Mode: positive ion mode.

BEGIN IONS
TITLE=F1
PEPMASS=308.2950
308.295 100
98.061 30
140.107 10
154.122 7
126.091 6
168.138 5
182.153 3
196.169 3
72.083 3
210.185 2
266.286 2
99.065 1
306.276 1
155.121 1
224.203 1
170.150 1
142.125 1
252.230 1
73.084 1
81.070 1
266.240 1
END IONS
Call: Tentatively the lipid FA 16:1 amide of pyrrolidine (C20H37NO, [M+H]+). (p = 0.66). Retention time: 8.9 min.
Assigned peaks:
  98.061: C5H8NO+
  126.091: C7H12NO+
  140.107: C8H14NO+
  154.122: C9H16NO+
  168.138: C10H18NO+
  182.153: C11H20NO+
  196.169: C12H22NO+
  210.185: C13H24NO+
  308.295: C20H38NO+ precursor

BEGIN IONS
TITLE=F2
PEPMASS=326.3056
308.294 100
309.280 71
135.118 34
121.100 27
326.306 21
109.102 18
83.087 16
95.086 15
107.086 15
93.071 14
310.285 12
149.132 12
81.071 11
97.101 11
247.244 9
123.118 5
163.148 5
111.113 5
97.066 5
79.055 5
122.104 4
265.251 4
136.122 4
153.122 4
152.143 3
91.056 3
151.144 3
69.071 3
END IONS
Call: Tentatively the lipid NAE 18:1 (C20H39NO2, [M+H]+). (p = 0.52). Retention time: 8.2 min.
Assigned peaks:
  93.071: C7H9+
  95.086: C7H11+
  97.066: C6H9O+
  97.101: C7H13+
  107.086: C8H11+
  109.102: C8H13+
  121.100: C9H13+
  135.118: C10H15+
  149.132: C11H17+
  163.148: C12H19+
  308.294: C20H38NO+
  309.280: C20H37O2+
  326.306: C20H40NO2+ precursor

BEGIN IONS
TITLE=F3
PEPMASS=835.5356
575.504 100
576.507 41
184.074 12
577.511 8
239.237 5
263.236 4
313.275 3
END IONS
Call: Tentatively the lipid PI 34:2 (C43H79O13P, [M+H]+). (p = 0.64). Retention time: 9.3 min.
Assigned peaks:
  184.074: C9H12O4+•
  239.237: C16H31O+
  575.504: C37H67O4+

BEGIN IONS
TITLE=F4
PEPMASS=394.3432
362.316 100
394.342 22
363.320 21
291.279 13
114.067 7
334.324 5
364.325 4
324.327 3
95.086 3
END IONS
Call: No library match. Tentative formulas, best first: C23H44N3O2+ (55% of fragment height). Top candidate: [M+H]+ of C23H43N3O2. Assuming C23H44N3O2+: fragment formulas: 362.316 C22H40N3O+, 291.279 C19H35N2+, 114.067 C4H8N3O+. Precursor loses CH4O to 362.316. Retention time: 8.1 min.

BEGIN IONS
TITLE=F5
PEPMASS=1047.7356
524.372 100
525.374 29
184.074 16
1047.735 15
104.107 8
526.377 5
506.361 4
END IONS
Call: Ion formula C52H109N2O14P2+; adduct and structure open. Some main peaks are unassigned, so the spectrum may be mixed. Retention time: 7.7 min.

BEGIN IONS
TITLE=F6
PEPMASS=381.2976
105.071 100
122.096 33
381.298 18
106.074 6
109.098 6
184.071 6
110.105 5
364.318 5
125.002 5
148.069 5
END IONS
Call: Probably MG 18:0, C21H42O4, as [M+Na]+. This ion alone may not settle the call. (p = 0.73). Retention time: 9.1 min.
Assigned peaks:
  105.071: C8H9+
  381.298: C21H42NaO4+ precursor

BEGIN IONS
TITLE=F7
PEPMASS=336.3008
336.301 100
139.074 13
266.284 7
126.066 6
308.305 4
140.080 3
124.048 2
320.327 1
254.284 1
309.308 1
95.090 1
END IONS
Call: C20H38N3O+; most likely C20H37N3O as [M+H]+. No structure assigned. (p = 0.76). Retention time: 7.8 min.
Assigned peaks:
  126.066: C5H8N3O+
  139.074: C6H9N3O+•
  254.284: C17H36N+
  336.301: C20H38N3O+ precursor

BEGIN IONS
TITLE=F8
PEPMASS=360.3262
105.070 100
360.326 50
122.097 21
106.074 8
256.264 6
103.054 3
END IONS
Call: Likely C16 0 N-Acyl 2-phenylethylamine, CCCCCCCCCCCCCCCC(=O)NCCc1ccccc1 or a close isomer (C24H41NO, [M+H]+). (p = 0.80). Retention time: 9.4 min.
Possible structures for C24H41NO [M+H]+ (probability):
  80% C16 0 N-Acyl 2-phenylethylamine, CCCCCCCCCCCCCCCC(=O)NCCc1ccccc1
  20% something else
Assigned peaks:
  105.070: C8H9+
  122.097: C8H12N+
  256.264: C16H34NO+
  360.326: C24H42NO+ precursor

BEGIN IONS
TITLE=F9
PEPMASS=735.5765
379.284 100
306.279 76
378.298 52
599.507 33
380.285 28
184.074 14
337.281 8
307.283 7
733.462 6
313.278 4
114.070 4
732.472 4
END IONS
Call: Best ion formula, uncertain: C42H80NaO8+. (p = 0.79). Retention time: 8.7 min.
Assigned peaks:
  184.074: C9H12O4+•
  599.507: C39H67O4+

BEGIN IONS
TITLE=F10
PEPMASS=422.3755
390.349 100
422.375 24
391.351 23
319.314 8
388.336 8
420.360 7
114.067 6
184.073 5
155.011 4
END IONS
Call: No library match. Tentative formulas, best first: C25H48N3O2+ (39% of fragment height). Precursor loses CH4O to 390.349. Small ions: 114.067 C4H8N3O+. Retention time: 8.7 min.

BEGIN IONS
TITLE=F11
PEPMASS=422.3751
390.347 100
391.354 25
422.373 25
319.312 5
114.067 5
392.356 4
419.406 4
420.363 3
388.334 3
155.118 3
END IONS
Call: Best ion formula, uncertain: C25H48N3O2+. This ion alone may not settle the call. Retention time: 8.8 min.

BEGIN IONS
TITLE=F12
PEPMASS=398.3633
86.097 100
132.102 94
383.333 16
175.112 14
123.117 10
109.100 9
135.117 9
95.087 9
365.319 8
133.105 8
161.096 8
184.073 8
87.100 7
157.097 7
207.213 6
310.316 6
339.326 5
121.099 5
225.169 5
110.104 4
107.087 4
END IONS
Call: Likely 4-methyl-2-(octadecanoylamino)pentanoic acid, CCCCCCCCCCCCCCCCCC(=O)NC(CC(C)C)C(=O)O or a close isomer (C24H47NO3, [M+H]+). A better scan would help confirm this. (p = 0.70). Retention time: 9.4 min.
Possible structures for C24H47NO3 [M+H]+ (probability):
  28% 4-methyl-2-(octadecanoylamino)pentanoic acid, CCCCCCCCCCCCCCCCCC(=O)NC(CC(C)C)C(=O)O
  72% something else
Assigned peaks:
  86.097: C5H12N+
  109.100: C8H13+
  123.117: C9H15+
  132.102: C6H14NO2+
  135.117: C10H15+
  161.096: C11H13O+
  175.112: C12H15O+
  339.326: C22H43O2+

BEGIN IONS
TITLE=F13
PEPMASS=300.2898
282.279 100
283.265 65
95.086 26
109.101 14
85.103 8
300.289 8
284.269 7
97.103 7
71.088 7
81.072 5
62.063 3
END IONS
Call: Likely Palmitoylethanolamide, CCCCCCCCCCCCCCCC(=O)NCCO or a close isomer (C18H37NO2, [M+H]+). A better scan would help confirm this. (p = 0.78). Retention time: 8.0 min.
Possible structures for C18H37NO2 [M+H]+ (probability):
  38% Palmitoylethanolamide, CCCCCCCCCCCCCCCC(=O)NCCO
  4% N-(3-hydroxypropyl)pentadecanamide, CCCCCCCCCCCCCCC(=O)NCCCO
  58% something else
Assigned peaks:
  95.086: C7H11+
  109.101: C8H13+
  282.279: C18H36NO+
  300.289: C18H38NO2+ precursor

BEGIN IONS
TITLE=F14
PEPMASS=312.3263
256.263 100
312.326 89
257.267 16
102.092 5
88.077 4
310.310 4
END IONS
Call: C20H42NO+; most likely C20H41NO as [M+H]+. No structure assigned. (p = 0.99). Retention time: 9.3 min.
Possible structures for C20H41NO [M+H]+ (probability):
  9% Palmitamide, N-isobutyl-, CCCCCCCCCCCCCCCC(=O)NCC(C)C
  8% N-butylhexadecanamide, CCCCCCCCCCCCCCCC(=O)NCCCC
  83% something else
Assigned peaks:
  88.077: C4H10NO+
  102.092: C5H12NO+
  256.263: C16H34NO+
  312.326: C20H42NO+ precursor

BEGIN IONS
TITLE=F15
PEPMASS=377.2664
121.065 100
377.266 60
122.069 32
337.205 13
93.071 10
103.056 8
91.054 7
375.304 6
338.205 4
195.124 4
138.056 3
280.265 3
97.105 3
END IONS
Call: Probably MG 18:2, C21H38O4, as [M+Na]+. This ion alone may not settle the call. (p = 0.78). Retention time: 8.1 min.
Assigned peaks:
  91.054: C7H7+
  121.065: C8H9O+
  377.266: C21H38NaO4+ precursor

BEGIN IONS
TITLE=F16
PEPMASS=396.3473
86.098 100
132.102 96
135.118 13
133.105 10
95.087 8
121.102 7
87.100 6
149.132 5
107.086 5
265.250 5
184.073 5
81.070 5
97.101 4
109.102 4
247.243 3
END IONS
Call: Ion formula C24H46NO3+; adduct and structure open. A better scan would help confirm this. Retention time: 9.0 min.

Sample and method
Source given for the study: food metagenome
Instrument: maXis
Method: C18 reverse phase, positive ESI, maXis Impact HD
Extract: ethanol-water
Material: food
Project: GFOP - Food - Plate1-26;28
MassIVE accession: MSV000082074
